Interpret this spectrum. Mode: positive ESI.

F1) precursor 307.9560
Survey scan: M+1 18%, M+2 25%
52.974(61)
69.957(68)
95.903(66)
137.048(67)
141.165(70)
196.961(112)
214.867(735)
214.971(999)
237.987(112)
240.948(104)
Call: Reads as inorganic or metal-containing ion. Retention time: 1339 s. CE 35.

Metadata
Instrument: Q Exactive
Study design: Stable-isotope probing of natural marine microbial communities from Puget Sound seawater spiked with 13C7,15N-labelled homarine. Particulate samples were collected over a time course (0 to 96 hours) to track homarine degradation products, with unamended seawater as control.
Run details: method: HILIC positive mode DDA; setting: Puget Sound seawater, 8 m depth, summer; material: marine particulate matter on filter; dose: 90 nM; time: 96 hours; latitude and longitude as deposited: 48.15 N, 123.01 W; treatment: 13C7,15N-labelled homarine
Project: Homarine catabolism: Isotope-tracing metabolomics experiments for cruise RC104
